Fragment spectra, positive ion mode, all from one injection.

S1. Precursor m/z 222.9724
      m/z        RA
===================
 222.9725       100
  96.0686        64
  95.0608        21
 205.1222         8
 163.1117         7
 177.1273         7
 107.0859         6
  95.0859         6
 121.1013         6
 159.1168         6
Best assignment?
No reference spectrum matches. No formula scored well. Retention 6.2 min.

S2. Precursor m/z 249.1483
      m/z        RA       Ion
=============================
 249.1491       100 C15H21O3+ (precursor)
 231.1371        69
 149.0961        68 C10H13O+
  95.0496        67  C6H7O+
 111.0444        65 C6H7O2+
 119.0858        57  C9H11+
 189.1274        53 C13H17O+ loss of C2H4O2
 113.0601        49 C6H9O2+
 135.0804        48 C9H11O+
 189.0913        42 C12H13O2+ loss of C3H8O
What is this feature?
Likely formula C15H20O3 ([M+H]+, ion C15H21O3+). Retention 5.6 min.

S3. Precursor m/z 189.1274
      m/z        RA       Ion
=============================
 189.1273       100 C13H17O+ (precursor)
 148.0757        40
 171.1168        33 C13H15+ loss of H2O
 147.1168        31 C11H15+ loss of C2H2O
 119.0858        22 C9H11+ loss of C4H6O
 145.1012        20
 156.0934        18 C12H12+•
 147.0805        15
 105.0703        15 C8H9+ loss of C5H8O
 143.0856        12 C11H11+ loss of C2H6O
Which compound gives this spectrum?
Ion formula C13H17O+; adduct and structure open. Retention 5.3 min.

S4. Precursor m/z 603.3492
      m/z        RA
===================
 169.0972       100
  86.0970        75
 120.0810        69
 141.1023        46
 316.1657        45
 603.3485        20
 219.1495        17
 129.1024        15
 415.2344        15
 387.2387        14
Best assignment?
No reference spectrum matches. Formula candidates: C30H47N6O7+ (score 0.08, explains 100%). Small ions: 169.0972 C8H13N2O2+, 141.1023 C7H13N2O+, 129.1024 C6H13N2O+, 120.0810 C8H10N+, 86.0970 C5H12N+. Possible markers: 120.0810 (phenylalanine immonium), 86.0970 (leucine or isoleucine immonium). Retention 5.3 min.

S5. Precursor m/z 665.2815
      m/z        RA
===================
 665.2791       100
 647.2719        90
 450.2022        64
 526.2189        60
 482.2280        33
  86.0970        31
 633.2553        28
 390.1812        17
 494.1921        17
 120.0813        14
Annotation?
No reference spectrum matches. Formula candidates: C34H41N4O10+ (score 0.34, explains 96%). Precursor loses H2O to 647.2719, CH4O to 633.2553. Small ions: 120.0813 C8H10N+, 86.0970 C5H12N+. Possible markers: 120.0813 (phenylalanine immonium), 86.0970 (leucine or isoleucine immonium). Retention 6.3 min.

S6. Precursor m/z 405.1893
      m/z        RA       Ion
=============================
 405.1889       100 C20H30NaO7+ (precursor)
 387.1806        12
 109.0652         9  C7H9O+
  95.0497         8  C6H7O+
  93.0702         7   C7H9+
 119.0857         7  C9H11+
 369.1684         7
  81.0705         6   C6H9+
 135.0807         6 C9H11O+
 161.0959         6 C11H13O+
Which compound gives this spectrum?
Ion formula probably C20H30NaO7+. This ion alone may not settle the call. Retention 6.5 min.

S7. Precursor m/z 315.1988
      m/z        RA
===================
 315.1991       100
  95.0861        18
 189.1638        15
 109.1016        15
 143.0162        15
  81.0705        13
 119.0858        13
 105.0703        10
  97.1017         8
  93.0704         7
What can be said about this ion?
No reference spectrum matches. Formula candidates: C17H31O3S+ (score 0.55, explains 100%). Under C17H31O3S+: fragments: 189.1638 C14H21+, 143.0162 C6H7O2S+, 119.0858 C9H11+, 109.1016 C8H13+, 105.0703 C8H9+, 97.1017 C7H13+, 95.0861 C7H11+, 93.0704 C7H9+, 81.0705 C6H9+. Retention 6.0 min.

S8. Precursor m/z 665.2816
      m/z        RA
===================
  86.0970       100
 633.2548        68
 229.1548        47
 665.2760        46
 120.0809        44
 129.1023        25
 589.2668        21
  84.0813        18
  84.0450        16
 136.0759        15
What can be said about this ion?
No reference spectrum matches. No formula scored well. Small ions: 136.0759 C8H10NO+, 129.1023 C6H13N2O+, 120.0809 C8H10N+, 86.0970 C5H12N+, 84.0813 C5H10N+, 84.0450 C4H6NO+. Possible markers: 136.0759 (tyrosine immonium), 120.0809 (phenylalanine immonium), 86.0970 (leucine or isoleucine immonium). Retention 5.7 min.

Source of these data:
Source given for the study: environmental samples
Acquired on: Q Exactive
Material: seawater dissolved organic matter
Method: IODA acquisition, positive mode
Project: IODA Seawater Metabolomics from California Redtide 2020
